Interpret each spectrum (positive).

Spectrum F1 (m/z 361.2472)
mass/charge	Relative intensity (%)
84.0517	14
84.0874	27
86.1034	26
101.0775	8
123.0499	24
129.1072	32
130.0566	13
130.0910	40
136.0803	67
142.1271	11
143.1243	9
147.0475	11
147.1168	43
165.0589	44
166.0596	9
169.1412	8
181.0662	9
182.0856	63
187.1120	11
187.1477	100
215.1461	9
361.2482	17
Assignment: Ion formula C16H33N4O5+; adduct and structure open. A better scan would help confirm this. Retention 0.6 min.

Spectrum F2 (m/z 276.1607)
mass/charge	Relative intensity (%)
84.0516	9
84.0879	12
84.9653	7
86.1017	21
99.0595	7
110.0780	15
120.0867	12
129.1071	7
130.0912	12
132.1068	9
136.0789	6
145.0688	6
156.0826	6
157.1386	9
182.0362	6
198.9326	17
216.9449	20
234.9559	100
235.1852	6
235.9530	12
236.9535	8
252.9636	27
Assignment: By mass alone: 156.0826 C11H10N+. Retention 1.2 min.

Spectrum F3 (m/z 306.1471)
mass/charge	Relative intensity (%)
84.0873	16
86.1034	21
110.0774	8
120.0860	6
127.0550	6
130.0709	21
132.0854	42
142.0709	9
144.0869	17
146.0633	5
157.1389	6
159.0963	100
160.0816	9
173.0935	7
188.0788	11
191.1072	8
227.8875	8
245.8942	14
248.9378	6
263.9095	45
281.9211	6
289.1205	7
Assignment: By mass alone: 127.0550 C10H7+. Retention 1.9 min.

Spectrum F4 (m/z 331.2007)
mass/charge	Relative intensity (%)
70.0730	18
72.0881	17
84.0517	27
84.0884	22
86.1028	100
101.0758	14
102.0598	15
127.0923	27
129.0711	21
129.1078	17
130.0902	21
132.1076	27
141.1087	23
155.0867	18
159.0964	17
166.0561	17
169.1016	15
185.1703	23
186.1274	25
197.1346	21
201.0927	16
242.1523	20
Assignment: By mass alone: 155.0867 C12H11+, 129.0711 C10H9+. Retention 2.4 min.

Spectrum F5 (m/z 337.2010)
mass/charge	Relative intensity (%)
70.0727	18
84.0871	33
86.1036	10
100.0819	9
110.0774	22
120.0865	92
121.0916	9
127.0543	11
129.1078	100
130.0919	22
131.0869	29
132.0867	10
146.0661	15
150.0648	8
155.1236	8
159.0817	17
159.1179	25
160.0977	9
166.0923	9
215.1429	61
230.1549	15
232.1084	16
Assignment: By mass alone: 159.1179 C12H15+, 131.0869 C10H11+. Retention 2.5 min.

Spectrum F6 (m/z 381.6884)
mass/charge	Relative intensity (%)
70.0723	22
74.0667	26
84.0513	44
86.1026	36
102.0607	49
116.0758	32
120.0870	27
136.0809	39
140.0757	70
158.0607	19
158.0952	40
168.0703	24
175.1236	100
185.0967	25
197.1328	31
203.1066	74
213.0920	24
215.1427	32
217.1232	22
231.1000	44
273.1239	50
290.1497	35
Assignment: Unknown. Retention 2.6 min.

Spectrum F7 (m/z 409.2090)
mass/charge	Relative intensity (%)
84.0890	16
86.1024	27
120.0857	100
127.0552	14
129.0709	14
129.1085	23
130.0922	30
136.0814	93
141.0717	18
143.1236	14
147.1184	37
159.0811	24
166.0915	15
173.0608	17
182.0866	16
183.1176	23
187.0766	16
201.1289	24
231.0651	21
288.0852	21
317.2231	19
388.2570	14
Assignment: By mass alone: 147.1184 C11H15+, 141.0717 C11H9+, 129.0709 C10H9+, 127.0552 C10H7+. Retention 2.7 min.

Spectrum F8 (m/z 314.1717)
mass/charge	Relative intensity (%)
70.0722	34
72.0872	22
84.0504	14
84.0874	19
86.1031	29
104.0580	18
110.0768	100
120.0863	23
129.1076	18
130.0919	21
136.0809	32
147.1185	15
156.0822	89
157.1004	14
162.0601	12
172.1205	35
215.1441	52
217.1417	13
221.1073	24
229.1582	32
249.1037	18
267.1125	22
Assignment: By mass alone: 156.0822 C11H10N+, 147.1185 C11H15+. Retention 2.7 min.

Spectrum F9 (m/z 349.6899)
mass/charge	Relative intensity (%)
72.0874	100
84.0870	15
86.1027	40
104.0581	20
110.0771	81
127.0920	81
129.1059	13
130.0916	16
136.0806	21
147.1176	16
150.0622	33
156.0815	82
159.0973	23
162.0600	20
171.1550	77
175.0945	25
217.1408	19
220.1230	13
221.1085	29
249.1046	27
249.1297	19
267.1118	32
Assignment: By mass alone: 147.1176 C11H15+. Retention 2.9 min.

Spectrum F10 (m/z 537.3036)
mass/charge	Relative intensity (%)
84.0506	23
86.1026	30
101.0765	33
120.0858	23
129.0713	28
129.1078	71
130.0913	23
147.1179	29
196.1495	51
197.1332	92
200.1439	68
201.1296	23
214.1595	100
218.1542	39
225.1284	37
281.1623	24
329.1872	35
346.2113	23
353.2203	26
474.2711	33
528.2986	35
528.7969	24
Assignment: By mass alone: 147.1179 C11H15+, 129.0713 C10H9+. Retention 3.0 min.

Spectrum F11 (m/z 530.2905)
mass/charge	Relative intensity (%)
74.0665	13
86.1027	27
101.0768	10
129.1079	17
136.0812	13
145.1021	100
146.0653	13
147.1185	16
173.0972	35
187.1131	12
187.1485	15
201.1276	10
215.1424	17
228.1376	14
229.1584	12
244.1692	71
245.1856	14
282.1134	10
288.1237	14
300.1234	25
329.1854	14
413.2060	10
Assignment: By mass alone: 147.1185 C11H15+, 145.1021 C11H13+. Retention 3.2 min.

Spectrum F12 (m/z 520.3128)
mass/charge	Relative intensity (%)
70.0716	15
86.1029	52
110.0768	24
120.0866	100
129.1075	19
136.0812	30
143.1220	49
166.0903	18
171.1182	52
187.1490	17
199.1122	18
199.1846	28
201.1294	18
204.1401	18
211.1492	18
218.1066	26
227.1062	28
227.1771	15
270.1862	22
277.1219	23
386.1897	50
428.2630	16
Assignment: Best ion formula, uncertain: C25H46NO10+. This spectrum alone may not be enough to confirm it. Retention 3.9 min.

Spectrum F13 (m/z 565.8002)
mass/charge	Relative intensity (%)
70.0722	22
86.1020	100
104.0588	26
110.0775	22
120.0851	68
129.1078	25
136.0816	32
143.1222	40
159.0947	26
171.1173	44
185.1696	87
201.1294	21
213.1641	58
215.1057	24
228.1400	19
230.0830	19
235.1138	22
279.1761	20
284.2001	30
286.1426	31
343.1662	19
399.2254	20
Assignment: Unknown. Retention 3.9 min.

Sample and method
Organism or sample type: Mus musculus
MS platform: impact
Time: day 28 post-infection
Method: LC-MS C18 positive ESI, maXis Impact
Latitude and longitude as deposited: 32.84 N, 117.26 W
Health: Chagas disease (infected)
Treatment: Trypanosoma cruzi infection (CL+Luc)
Infection phase: post
Extract: 50% methanol
Material: feces
